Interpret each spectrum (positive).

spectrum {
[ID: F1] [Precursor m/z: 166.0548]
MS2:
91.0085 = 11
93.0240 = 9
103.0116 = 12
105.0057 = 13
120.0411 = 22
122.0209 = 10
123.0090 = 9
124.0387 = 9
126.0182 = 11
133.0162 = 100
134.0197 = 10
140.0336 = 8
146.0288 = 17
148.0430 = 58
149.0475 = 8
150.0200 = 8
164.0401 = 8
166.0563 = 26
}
Precursor loses H2O to 148.0430. Formula: undetermined. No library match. Retention 197 s.

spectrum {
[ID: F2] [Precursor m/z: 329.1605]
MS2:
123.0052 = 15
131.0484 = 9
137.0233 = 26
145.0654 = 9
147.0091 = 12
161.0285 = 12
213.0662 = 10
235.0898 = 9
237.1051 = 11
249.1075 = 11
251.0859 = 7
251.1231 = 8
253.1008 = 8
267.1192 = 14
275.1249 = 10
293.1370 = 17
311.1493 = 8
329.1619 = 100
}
Precursor loses H2O to 311.1493, 2 H2O to 293.1370. Formula: undetermined. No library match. Retention 215 s.

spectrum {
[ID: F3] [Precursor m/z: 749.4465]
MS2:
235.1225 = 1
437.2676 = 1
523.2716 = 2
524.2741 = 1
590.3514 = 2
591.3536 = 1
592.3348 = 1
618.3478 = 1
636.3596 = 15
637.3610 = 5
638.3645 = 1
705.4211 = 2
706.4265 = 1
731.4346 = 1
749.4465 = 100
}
Formula: undetermined. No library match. Retention 262 s.

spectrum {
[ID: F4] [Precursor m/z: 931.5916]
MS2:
295.1847 = 1 [C12H27N2O6+]
311.2175 = 2 [C13H31N2O6+]
320.1445 = 1 [C24H18N+]
377.1713 = 3 [C19H25N2O6+]
394.2589 = 1 [C22H36NO5+]
424.3091 = 4 [C27H40N2O2+•]
496.3150 = 1
537.3976 = 2
576.3760 = 1 [C29H54NO10+]
577.3752 = 1 [C33H53O8+]
595.3851 = 1 [C33H55O9+]
666.4323 = 1
667.4338 = 1
818.5073 = 2 [C45H72NO12+]
819.5079 = 1
928.5685 = 1
929.5746 = 11
931.5917 = 100 [C51H83N2O13+ (precursor)]
}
Tentative composition C51H83N2O13+. Retention 273 s.

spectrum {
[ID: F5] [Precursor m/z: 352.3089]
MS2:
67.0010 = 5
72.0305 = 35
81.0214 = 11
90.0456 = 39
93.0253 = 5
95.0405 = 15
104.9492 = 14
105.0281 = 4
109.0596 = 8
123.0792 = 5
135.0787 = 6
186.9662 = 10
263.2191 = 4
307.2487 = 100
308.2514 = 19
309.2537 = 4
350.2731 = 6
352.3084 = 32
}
Precursor loses C2H7N to 307.2487. Formula: undetermined. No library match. Retention 348 s.

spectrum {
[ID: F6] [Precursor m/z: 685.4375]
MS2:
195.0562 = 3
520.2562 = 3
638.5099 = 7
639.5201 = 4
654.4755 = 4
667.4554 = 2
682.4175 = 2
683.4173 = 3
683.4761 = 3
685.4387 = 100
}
Tentative composition C42H63NaO4P+. Retention 408 s.

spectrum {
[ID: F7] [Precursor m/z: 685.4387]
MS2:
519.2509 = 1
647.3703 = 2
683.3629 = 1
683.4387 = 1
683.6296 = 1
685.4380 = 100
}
Tentative composition C42H63NaO4P+. This ion alone may not settle the call. Retention 460 s.

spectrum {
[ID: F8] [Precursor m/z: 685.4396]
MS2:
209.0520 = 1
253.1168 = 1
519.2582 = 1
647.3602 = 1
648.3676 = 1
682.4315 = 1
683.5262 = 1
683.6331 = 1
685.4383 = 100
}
Tentative composition C42H63NaO4P+. This ion alone may not settle the call. Retention 462 s.

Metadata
Listed for the study as a whole: Paenibacillus peoriae KCTC 3763, Pseudomonas fluorescens
MS platform: impact HD
Run details: time: day 1; extract: 50% methanol in water; material: ground coffee culture extract
Project: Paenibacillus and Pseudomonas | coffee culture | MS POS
Keywords: Coffee, Microbial culture
Repository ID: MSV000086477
